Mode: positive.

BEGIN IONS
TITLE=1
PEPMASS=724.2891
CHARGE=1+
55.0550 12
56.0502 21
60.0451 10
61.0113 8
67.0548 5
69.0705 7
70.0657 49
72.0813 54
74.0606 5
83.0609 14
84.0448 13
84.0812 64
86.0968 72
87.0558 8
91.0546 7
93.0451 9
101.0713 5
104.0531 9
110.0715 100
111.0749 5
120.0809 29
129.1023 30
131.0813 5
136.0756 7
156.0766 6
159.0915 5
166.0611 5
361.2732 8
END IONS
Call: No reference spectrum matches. Formula: undetermined. Small ions: 159.0915 C10H11N2+, 156.0766 C6H10N3O2+, 131.0813 C5H11N2O2+, 120.0809 C8H10N+, 110.0715 C5H8N3+, 93.0451 C5H5N2+, 91.0546 C7H7+, 87.0558 C3H7N2O+, 86.0968 C5H12N+, 84.0812 C5H10N+, 84.0448 C4H6NO+, 83.0609 C4H7N2+, 72.0813 C4H10N+, 70.0657 C4H8N+, 69.0705 C5H9+, 67.0548 C5H7+, 60.0451 C2H6NO+, 56.0502 C3H6N+, 55.0550 C4H7+. Eluted at 5.7 min.

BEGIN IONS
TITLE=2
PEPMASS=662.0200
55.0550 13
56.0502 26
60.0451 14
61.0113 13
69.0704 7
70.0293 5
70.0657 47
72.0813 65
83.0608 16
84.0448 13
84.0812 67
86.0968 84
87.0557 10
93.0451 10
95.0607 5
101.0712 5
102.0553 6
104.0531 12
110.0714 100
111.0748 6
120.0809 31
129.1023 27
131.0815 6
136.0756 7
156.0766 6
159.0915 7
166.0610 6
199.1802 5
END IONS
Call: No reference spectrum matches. Formula: undetermined. Small ions: 159.0915 C10H11N2+, 156.0766 C6H10N3O2+, 131.0815 C5H11N2O2+, 120.0809 C8H10N+, 110.0714 C5H8N3+, 102.0553 C4H8NO2+, 101.0712 C4H9N2O+, 95.0607 C5H7N2+, 93.0451 C5H5N2+, 87.0557 C3H7N2O+, 86.0968 C5H12N+, 84.0812 C5H10N+, 84.0448 C4H6NO+, 83.0608 C4H7N2+, 72.0813 C4H10N+, 70.0657 C4H8N+, 69.0704 C5H9+, 60.0451 C2H6NO+, 56.0502 C3H6N+, 55.0550 C4H7+. Eluted at 5.8 min.

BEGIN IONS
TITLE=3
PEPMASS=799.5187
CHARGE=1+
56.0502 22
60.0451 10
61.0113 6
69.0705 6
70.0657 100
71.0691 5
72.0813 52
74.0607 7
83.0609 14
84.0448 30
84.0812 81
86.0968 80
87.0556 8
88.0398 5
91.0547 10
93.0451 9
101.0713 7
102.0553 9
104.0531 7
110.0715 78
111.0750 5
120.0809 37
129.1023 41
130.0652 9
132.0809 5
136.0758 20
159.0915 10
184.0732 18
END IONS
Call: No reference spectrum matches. Formula: undetermined. Small ions: 159.0915 C10H11N2+, 132.0809 C9H10N+, 130.0652 C9H8N+, 120.0809 C8H10N+, 110.0715 C5H8N3+, 102.0553 C4H8NO2+, 101.0713 C4H9N2O+, 93.0451 C5H5N2+, 91.0547 C7H7+, 87.0556 C3H7N2O+, 86.0968 C5H12N+, 84.0812 C5H10N+, 84.0448 C4H6NO+, 83.0609 C4H7N2+, 74.0607 C3H8NO+, 72.0813 C4H10N+, 70.0657 C4H8N+, 69.0705 C5H9+, 60.0451 C2H6NO+, 56.0502 C3H6N+. Eluted at 5.8 min.

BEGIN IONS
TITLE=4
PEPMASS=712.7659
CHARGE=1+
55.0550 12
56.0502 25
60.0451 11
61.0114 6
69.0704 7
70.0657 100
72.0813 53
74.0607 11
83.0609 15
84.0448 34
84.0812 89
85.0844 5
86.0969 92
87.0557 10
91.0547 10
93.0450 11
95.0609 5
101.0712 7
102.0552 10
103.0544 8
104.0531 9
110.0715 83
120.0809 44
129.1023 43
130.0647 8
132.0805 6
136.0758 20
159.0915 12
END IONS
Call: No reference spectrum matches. Ranked ion formulas (unconfirmed): C50H98N+ 0.65. Under C50H98N+: peaks explained: 91.0547 C7H7+, 69.0704 C5H9+, 55.0550 C4H7+. Eluted at 5.8 min.

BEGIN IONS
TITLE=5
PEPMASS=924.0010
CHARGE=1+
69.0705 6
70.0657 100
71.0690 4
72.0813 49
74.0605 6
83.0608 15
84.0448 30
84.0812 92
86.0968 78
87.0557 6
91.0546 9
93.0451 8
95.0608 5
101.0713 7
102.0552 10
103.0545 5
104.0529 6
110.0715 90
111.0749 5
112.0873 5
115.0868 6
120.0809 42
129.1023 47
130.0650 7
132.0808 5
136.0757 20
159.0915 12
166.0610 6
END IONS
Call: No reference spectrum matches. Formula: undetermined. Small ions: 159.0915 C10H11N2+, 130.0650 C9H8N+, 120.0809 C8H10N+, 115.0868 C5H11N2O+, 110.0715 C5H8N3+, 103.0545 C8H7+, 102.0552 C4H8NO2+, 101.0713 C4H9N2O+, 93.0451 C5H5N2+, 91.0546 C7H7+, 87.0557 C3H7N2O+, 86.0968 C5H12N+, 84.0812 C5H10N+, 84.0448 C4H6NO+, 83.0608 C4H7N2+, 74.0605 C3H8NO+, 72.0813 C4H10N+, 70.0657 C4H8N+, 69.0705 C5H9+. Eluted at 5.8 min.

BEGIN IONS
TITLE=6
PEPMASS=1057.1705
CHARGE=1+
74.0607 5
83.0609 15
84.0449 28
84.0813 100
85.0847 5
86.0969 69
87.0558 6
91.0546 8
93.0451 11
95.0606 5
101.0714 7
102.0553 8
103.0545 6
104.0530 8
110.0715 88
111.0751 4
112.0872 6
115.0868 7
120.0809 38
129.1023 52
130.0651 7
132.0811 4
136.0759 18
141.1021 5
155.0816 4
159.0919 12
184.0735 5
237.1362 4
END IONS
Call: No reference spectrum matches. Formula: undetermined. Small ions: 159.0919 C10H11N2+, 130.0651 C9H8N+, 120.0809 C8H10N+, 115.0868 C5H11N2O+, 112.0872 C5H10N3+, 110.0715 C5H8N3+, 103.0545 C8H7+, 102.0553 C4H8NO2+, 101.0714 C4H9N2O+, 95.0606 C5H7N2+, 93.0451 C5H5N2+, 91.0546 C7H7+, 87.0558 C3H7N2O+, 86.0969 C5H12N+, 84.0813 C5H10N+, 84.0449 C4H6NO+, 83.0609 C4H7N2+, 74.0607 C3H8NO+. Eluted at 5.8 min.

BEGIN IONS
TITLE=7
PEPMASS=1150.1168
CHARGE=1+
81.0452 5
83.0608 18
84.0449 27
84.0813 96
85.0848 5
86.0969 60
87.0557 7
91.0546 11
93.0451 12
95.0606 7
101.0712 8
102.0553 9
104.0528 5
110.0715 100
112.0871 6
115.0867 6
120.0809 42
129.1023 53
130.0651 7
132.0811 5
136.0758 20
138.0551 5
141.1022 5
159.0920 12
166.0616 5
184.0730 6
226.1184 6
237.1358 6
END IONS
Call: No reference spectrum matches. Formula: undetermined. Small ions: 159.0920 C10H11N2+, 132.0811 C9H10N+, 130.0651 C9H8N+, 120.0809 C8H10N+, 115.0867 C5H11N2O+, 112.0871 C5H10N3+, 110.0715 C5H8N3+, 102.0553 C4H8NO2+, 101.0712 C4H9N2O+, 95.0606 C5H7N2+, 93.0451 C5H5N2+, 91.0546 C7H7+, 87.0557 C3H7N2O+, 86.0969 C5H12N+, 84.0813 C5H10N+, 84.0449 C4H6NO+, 83.0608 C4H7N2+, 81.0452 C4H5N2+. Eluted at 5.9 min.

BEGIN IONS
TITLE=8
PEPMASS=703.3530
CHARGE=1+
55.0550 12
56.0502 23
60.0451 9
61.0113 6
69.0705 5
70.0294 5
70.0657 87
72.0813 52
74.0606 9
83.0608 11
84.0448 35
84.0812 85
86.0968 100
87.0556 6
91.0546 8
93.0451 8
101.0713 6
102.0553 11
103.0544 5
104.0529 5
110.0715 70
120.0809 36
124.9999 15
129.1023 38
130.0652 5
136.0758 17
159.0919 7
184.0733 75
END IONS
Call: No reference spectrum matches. Formula: undetermined. Small ions: 159.0919 C10H11N2+, 120.0809 C8H10N+, 110.0715 C5H8N3+, 102.0553 C4H8NO2+, 101.0713 C4H9N2O+, 93.0451 C5H5N2+, 91.0546 C7H7+, 87.0556 C3H7N2O+, 86.0968 C5H12N+, 84.0812 C5H10N+, 84.0448 C4H6NO+, 83.0608 C4H7N2+, 74.0606 C3H8NO+, 72.0813 C4H10N+, 70.0657 C4H8N+, 70.0294 C3H4NO+, 60.0451 C2H6NO+, 56.0502 C3H6N+, 55.0550 C4H7+. Eluted at 5.9 min.

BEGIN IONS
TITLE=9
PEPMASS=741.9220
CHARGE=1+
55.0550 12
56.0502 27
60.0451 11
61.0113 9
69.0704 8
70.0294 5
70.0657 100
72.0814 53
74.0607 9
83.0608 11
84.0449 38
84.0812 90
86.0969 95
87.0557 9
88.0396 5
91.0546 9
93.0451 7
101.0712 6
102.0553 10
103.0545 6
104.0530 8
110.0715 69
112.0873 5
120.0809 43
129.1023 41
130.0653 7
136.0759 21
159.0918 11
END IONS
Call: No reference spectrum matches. Formula: undetermined. Small ions: 159.0918 C10H11N2+, 130.0653 C9H8N+, 120.0809 C8H10N+, 110.0715 C5H8N3+, 103.0545 C8H7+, 102.0553 C4H8NO2+, 101.0712 C4H9N2O+, 93.0451 C5H5N2+, 91.0546 C7H7+, 88.0396 C3H6NO2+, 87.0557 C3H7N2O+, 86.0969 C5H12N+, 84.0812 C5H10N+, 84.0449 C4H6NO+, 83.0608 C4H7N2+, 74.0607 C3H8NO+, 72.0814 C4H10N+, 70.0657 C4H8N+, 70.0294 C3H4NO+, 69.0704 C5H9+, 60.0451 C2H6NO+, 56.0502 C3H6N+, 55.0550 C4H7+. Eluted at 6.0 min.

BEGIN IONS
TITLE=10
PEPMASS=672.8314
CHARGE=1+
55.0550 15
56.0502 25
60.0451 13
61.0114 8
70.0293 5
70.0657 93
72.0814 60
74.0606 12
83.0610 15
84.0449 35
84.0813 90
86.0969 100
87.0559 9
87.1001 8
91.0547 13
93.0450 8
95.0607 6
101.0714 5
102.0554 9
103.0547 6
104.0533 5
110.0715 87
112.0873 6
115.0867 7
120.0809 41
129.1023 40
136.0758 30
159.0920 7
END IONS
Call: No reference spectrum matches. Formula: undetermined. Small ions: 159.0920 C10H11N2+, 120.0809 C8H10N+, 115.0867 C5H11N2O+, 112.0873 C5H10N3+, 110.0715 C5H8N3+, 103.0547 C8H7+, 102.0554 C4H8NO2+, 101.0714 C4H9N2O+, 95.0607 C5H7N2+, 93.0450 C5H5N2+, 91.0547 C7H7+, 87.0559 C3H7N2O+, 86.0969 C5H12N+, 84.0813 C5H10N+, 84.0449 C4H6NO+, 83.0610 C4H7N2+, 74.0606 C3H8NO+, 72.0814 C4H10N+, 70.0657 C4H8N+, 70.0293 C3H4NO+, 60.0451 C2H6NO+, 56.0502 C3H6N+, 55.0550 C4H7+. Eluted at 6.0 min.

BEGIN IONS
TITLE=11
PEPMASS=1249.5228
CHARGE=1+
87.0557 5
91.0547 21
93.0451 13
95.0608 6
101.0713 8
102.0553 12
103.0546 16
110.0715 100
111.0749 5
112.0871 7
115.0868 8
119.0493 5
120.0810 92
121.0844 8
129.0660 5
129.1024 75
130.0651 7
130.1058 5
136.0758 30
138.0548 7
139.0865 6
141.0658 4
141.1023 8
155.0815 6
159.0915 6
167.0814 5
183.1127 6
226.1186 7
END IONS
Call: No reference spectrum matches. Formula: undetermined. Small ions: 159.0915 C10H11N2+, 130.0651 C9H8N+, 120.0810 C8H10N+, 115.0868 C5H11N2O+, 112.0871 C5H10N3+, 110.0715 C5H8N3+, 103.0546 C8H7+, 102.0553 C4H8NO2+, 101.0713 C4H9N2O+, 95.0608 C5H7N2+, 93.0451 C5H5N2+, 91.0547 C7H7+, 87.0557 C3H7N2O+. Eluted at 6.0 min.

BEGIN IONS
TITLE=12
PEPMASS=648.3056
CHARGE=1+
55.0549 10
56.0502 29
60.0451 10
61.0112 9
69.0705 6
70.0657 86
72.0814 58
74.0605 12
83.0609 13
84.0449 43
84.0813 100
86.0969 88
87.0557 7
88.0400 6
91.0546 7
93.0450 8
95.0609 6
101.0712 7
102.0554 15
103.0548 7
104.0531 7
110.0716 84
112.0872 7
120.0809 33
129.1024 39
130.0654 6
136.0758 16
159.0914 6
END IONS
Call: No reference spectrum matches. Formula: undetermined. Small ions: 159.0914 C10H11N2+, 130.0654 C9H8N+, 120.0809 C8H10N+, 112.0872 C5H10N3+, 110.0716 C5H8N3+, 103.0548 C8H7+, 102.0554 C4H8NO2+, 101.0712 C4H9N2O+, 95.0609 C5H7N2+, 93.0450 C5H5N2+, 91.0546 C7H7+, 88.0400 C3H6NO2+, 87.0557 C3H7N2O+, 86.0969 C5H12N+, 84.0813 C5H10N+, 84.0449 C4H6NO+, 83.0609 C4H7N2+, 74.0605 C3H8NO+, 72.0814 C4H10N+, 70.0657 C4H8N+, 69.0705 C5H9+, 60.0451 C2H6NO+, 56.0502 C3H6N+, 55.0549 C4H7+. Eluted at 6.0 min.

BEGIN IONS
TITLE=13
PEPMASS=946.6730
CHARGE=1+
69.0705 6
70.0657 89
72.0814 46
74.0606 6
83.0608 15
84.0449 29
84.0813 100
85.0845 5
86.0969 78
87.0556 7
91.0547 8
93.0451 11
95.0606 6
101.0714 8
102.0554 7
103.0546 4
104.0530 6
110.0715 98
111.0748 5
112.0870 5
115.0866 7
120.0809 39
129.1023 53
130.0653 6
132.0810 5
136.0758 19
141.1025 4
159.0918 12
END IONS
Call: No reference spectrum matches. Formula: undetermined. Small ions: 159.0918 C10H11N2+, 132.0810 C9H10N+, 130.0653 C9H8N+, 120.0809 C8H10N+, 115.0866 C5H11N2O+, 110.0715 C5H8N3+, 102.0554 C4H8NO2+, 101.0714 C4H9N2O+, 95.0606 C5H7N2+, 93.0451 C5H5N2+, 91.0547 C7H7+, 87.0556 C3H7N2O+, 86.0969 C5H12N+, 84.0813 C5H10N+, 84.0449 C4H6NO+, 83.0608 C4H7N2+, 74.0606 C3H8NO+, 72.0814 C4H10N+, 70.0657 C4H8N+, 69.0705 C5H9+. Eluted at 6.0 min.

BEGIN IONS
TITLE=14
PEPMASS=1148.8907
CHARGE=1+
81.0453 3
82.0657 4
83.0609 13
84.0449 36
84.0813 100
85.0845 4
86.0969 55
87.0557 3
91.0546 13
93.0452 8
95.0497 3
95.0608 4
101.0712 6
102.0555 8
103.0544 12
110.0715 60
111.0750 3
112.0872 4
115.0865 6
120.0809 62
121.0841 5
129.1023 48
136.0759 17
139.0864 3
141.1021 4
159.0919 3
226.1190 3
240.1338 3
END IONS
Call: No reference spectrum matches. Formula: undetermined. Small ions: 120.0809 C8H10N+, 115.0865 C5H11N2O+, 110.0715 C5H8N3+, 103.0544 C8H7+, 102.0555 C4H8NO2+, 101.0712 C4H9N2O+, 93.0452 C5H5N2+, 91.0546 C7H7+, 86.0969 C5H12N+, 84.0813 C5H10N+, 84.0449 C4H6NO+, 83.0609 C4H7N2+. Eluted at 6.1 min.

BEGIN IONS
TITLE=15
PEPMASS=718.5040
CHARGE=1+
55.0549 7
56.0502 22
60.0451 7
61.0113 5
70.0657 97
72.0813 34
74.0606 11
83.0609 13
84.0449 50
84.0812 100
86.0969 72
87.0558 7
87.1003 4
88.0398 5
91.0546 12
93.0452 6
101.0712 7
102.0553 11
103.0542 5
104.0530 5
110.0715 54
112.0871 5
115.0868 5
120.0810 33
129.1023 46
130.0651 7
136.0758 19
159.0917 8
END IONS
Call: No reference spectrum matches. Formula: undetermined. Small ions: 159.0917 C10H11N2+, 130.0651 C9H8N+, 120.0810 C8H10N+, 112.0871 C5H10N3+, 110.0715 C5H8N3+, 103.0542 C8H7+, 102.0553 C4H8NO2+, 101.0712 C4H9N2O+, 93.0452 C5H5N2+, 91.0546 C7H7+, 87.0558 C3H7N2O+, 86.0969 C5H12N+, 84.0812 C5H10N+, 84.0449 C4H6NO+, 83.0609 C4H7N2+, 74.0606 C3H8NO+, 72.0813 C4H10N+, 70.0657 C4H8N+, 60.0451 C2H6NO+, 56.0502 C3H6N+, 55.0549 C4H7+. Eluted at 6.1 min.

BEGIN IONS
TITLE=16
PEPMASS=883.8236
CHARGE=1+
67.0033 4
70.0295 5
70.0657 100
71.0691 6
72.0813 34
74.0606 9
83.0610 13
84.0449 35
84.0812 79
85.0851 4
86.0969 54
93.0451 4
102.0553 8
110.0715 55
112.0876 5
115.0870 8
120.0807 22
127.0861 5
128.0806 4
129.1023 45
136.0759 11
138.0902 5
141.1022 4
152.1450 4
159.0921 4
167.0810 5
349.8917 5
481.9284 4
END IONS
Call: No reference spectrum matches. Formula: undetermined. Small ions: 120.0807 C8H10N+, 115.0870 C5H11N2O+, 110.0715 C5H8N3+, 102.0553 C4H8NO2+, 86.0969 C5H12N+, 84.0812 C5H10N+, 84.0449 C4H6NO+, 83.0610 C4H7N2+, 74.0606 C3H8NO+, 72.0813 C4H10N+, 70.0657 C4H8N+. Eluted at 6.2 min.

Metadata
Source: Golden Syrian hamster
Instrument: Q Exactive Plus
Study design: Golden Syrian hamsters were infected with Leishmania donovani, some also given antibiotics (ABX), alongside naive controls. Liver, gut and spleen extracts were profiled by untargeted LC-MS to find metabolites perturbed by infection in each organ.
Sample: method: C8 column, positive mode, Q Exactive Plus; material: spleen; health: uninfected; treatment: antibiotics
Study: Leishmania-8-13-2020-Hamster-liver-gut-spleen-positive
